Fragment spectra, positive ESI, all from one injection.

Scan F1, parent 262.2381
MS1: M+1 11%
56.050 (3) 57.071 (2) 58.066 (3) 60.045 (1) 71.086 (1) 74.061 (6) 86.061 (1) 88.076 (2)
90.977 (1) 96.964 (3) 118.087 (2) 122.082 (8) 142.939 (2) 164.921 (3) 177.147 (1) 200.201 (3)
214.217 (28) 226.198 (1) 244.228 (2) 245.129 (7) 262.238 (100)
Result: [M+H]+ of C14H31NO3; a weak lead is N,N-bis(2-hydroxyethyl)decan-1-amine oxide, CCCCCCCCCC[N+]([O-])(CCO)CCO or something close to it. Estimated probability 0.61. RT 1.2 min. CE 27.5.
Annotated peaks: 262.238: C14H32NO3+ precursor; 244.228: C14H30NO2+ loss of H2O; 214.217: C13H28NO+ loss of CH4O2; 200.201: C12H26NO+ loss of C2H6O2; 122.082: C4H12NO3+ loss of C10H20; 118.087: C5H12NO2+ loss of C9H20O; 88.076: C4H10NO+ loss of C10H22O2; 74.061: C3H8NO+ loss of C11H24O2; 58.066: C3H8N+; 57.071: C4H9+; 56.050: C3H6N+
Possible structures for C14H31NO3 [M+H]+ (probability): 61% N,N-bis(2-hydroxyethyl)decan-1-amine oxide, CCCCCCCCCC[N+]([O-])(CCO)CCO; 39% none of these

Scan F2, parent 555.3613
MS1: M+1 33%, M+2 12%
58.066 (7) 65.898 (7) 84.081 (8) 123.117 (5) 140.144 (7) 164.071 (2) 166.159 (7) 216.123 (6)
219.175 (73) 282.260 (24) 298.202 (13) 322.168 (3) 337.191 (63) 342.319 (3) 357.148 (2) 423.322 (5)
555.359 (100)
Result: By mass alone: 166.159 C11H20N+, 140.144 C9H18N+, 123.117 C9H15+, 84.081 C5H10N+. No confident formula. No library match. RT 1.2 min. CE 27.5.

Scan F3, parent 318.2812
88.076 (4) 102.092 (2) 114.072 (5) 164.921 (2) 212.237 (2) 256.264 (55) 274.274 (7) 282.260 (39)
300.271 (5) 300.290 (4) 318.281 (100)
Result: Precursor loses 2 H2O to 282.260. By mass alone: 88.076 C4H10NO+. Formula candidates: C18H37FNO2+ 0.15. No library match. The spectrum may be mixed. RT 1.3 min. CE 27.5.

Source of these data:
Sample origin: Homo sapiens
MS platform: Thermo Q Exactive Orbitrap
Preparation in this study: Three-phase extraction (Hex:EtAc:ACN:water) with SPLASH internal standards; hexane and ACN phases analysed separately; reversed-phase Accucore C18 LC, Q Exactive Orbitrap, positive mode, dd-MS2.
Material: adipose tissue
Clinical group: healthy
Extract: acetonitrile phase (polar lipids)
Run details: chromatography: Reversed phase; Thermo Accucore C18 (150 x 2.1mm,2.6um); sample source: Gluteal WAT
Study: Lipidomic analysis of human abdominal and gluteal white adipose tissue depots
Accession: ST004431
